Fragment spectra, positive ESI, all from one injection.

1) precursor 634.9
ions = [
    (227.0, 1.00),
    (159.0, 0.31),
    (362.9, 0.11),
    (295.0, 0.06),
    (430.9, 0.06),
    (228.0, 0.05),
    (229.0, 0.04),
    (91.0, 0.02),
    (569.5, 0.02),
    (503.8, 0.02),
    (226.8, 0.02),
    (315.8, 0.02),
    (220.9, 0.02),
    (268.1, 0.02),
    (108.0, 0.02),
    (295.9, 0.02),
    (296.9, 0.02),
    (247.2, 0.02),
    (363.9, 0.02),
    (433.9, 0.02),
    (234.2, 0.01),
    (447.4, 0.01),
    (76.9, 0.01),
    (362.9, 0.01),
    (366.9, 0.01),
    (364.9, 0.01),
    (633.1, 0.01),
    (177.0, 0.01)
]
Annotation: Likely inorganic or metal-containing ion. Estimated probability 0.80. Retention 11.9 min.

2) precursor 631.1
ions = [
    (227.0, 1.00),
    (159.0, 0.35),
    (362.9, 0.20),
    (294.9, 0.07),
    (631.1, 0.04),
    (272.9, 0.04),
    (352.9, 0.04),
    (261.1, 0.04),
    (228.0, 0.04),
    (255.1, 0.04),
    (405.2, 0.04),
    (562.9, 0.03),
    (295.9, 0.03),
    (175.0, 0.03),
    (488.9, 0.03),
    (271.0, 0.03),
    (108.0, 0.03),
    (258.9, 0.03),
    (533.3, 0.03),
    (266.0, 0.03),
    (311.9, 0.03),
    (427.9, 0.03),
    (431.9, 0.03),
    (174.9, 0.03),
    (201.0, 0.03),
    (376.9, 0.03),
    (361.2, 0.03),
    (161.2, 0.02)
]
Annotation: Likely inorganic or metal-containing ion. A better scan would help confirm this. Estimated probability 0.76. Retention 11.7 min.

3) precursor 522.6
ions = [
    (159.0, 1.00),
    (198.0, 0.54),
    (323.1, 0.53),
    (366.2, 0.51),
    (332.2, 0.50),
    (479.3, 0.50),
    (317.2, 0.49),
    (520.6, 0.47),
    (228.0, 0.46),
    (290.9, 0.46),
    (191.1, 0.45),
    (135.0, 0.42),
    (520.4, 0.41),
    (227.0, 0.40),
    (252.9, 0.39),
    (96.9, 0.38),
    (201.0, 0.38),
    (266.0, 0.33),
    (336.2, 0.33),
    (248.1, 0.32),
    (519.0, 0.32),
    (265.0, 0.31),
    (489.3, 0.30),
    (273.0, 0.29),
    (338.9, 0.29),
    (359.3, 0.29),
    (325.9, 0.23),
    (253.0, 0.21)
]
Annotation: Tentative composition C36H76N+. Retention 11.8 min.

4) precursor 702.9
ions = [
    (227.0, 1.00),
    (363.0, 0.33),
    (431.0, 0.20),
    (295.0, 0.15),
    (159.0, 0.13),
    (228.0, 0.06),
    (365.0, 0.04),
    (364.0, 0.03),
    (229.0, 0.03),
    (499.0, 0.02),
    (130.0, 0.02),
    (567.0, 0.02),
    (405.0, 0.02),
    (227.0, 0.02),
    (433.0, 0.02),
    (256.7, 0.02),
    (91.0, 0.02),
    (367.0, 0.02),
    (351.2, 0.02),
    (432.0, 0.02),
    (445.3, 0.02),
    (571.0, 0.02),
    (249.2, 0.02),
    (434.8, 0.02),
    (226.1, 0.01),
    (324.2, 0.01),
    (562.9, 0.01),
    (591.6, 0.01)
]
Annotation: Probably not a sample metabolite as such: salt cluster ion, C7H14O21P2Na9+. A better scan would help confirm this. Estimated probability 0.61. Retention 11.8 min.

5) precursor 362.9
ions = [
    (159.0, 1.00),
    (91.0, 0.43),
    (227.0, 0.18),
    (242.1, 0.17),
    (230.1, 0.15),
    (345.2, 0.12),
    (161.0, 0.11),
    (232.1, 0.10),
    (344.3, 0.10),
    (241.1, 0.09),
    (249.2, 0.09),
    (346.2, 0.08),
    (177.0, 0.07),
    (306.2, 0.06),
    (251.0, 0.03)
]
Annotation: Likely inorganic or metal-containing ion. A better scan would help confirm this. Estimated probability 0.74. Retention 11.9 min.

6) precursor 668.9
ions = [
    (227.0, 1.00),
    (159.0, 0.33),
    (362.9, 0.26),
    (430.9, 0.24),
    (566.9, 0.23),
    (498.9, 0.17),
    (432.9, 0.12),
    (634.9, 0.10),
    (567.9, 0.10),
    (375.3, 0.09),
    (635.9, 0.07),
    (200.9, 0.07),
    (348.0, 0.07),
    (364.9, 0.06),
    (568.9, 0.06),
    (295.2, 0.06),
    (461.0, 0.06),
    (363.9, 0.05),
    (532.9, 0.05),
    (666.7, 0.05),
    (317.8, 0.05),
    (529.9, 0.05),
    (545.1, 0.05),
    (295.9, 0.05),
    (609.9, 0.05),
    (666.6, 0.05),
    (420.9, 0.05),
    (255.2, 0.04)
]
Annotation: Likely inorganic or metal-containing ion. Estimated probability 0.80. Retention 12.0 min.

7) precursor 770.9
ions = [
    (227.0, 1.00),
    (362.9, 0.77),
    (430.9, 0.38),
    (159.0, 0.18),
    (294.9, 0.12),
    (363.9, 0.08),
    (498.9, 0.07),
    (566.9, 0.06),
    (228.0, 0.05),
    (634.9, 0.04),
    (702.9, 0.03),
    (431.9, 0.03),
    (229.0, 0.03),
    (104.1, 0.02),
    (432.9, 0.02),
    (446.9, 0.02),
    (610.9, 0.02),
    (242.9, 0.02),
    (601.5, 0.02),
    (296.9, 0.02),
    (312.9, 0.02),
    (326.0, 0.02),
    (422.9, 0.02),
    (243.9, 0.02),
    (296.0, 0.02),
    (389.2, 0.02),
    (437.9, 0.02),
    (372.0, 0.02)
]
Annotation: Probably not a sample metabolite as such: salt cluster ion, C11H7O18F6Na10+. Estimated probability 0.90. Retention 12.0 min.

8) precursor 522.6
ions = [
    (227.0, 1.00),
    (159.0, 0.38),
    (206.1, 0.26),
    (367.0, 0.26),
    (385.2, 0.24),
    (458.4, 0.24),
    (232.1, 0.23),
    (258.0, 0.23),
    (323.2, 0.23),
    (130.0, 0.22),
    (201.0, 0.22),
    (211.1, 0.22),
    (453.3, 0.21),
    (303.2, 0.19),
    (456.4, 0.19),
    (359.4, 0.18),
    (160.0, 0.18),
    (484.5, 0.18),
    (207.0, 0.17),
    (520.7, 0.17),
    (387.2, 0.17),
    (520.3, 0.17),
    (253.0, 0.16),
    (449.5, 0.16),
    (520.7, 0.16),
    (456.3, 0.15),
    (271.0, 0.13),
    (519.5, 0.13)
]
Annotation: Tentative composition C36H76N+. Retention 11.8 min.

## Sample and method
Species named by the depositors: Scleractinia
Instrument: maXis
Preparation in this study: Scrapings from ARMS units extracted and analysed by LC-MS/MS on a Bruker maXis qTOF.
Material: ARMS unit scrapings
Method: maXis qTOF LC-MS
Setting: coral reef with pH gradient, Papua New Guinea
Title: Papua New Guinea pH gradient ARMS
MassIVE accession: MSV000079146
